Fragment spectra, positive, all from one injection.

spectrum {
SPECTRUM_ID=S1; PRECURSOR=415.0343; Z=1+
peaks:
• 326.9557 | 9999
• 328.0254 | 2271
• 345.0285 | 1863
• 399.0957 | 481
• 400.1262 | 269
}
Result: Likely inorganic or metal-containing ion. This scan alone may not settle the call. Eluted at 55.5 min.

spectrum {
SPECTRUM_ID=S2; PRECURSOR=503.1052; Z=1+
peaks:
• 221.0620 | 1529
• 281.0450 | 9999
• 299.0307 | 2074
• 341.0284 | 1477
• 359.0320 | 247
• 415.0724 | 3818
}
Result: Likely siloxane background ion. This scan alone may not settle the call. Eluted at 55.6 min.

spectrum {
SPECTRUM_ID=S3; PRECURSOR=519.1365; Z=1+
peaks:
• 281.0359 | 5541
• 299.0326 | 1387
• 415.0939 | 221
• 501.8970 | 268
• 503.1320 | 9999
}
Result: Likely siloxane background ion. This scan alone may not settle the call. Eluted at 55.6 min.

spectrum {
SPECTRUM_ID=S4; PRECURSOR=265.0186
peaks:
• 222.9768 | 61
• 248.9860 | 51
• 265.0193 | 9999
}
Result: Likely inorganic or metal-containing ion. This scan alone may not settle the call. Eluted at 55.6 min.

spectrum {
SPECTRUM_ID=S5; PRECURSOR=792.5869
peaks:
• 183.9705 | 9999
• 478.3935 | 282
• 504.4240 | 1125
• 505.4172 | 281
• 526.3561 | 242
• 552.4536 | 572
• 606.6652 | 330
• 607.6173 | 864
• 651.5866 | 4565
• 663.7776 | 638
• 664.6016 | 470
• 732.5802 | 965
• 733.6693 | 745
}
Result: Ion formula probably C46H83NO7P+. Much of the strong signal is not assigned to this ion. Eluted at 55.6 min.

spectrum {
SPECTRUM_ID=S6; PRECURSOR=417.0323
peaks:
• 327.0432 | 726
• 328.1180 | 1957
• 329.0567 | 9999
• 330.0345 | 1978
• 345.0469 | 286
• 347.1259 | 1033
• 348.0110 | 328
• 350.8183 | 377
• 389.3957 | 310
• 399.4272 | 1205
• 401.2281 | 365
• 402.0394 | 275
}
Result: Likely inorganic or metal-containing ion. This scan alone may not settle the call. Eluted at 55.6 min.

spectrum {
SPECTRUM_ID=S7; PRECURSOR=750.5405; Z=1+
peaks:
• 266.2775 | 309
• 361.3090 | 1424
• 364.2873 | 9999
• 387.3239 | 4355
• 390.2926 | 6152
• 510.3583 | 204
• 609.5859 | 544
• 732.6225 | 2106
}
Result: Ion formula probably C43H77NO7P+. Likely class: Glycerophospholipids. This scan alone may not settle the call. Eluted at 55.7 min.
Peak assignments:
- 387.3239 = C26H43O2+
- 361.3090 = C24H41O2+

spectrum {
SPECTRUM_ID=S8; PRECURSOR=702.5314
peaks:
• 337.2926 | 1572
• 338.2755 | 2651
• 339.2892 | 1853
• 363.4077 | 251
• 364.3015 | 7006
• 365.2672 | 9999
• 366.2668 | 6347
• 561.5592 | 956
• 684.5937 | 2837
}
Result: Ion formula probably C39H75NO7P+. What was isolated is the M+2 isotope of that ion. Eluted at 55.9 min.

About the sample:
Species: Homo sapiens
Mass spectrometer: LTQ Orbitrap Velos
This injection: treatment: MERS-CoV expressing RFP infection; material: Calu-3 2B4 cells; time: 24 hours; method: lipidomics, positive mode
Title: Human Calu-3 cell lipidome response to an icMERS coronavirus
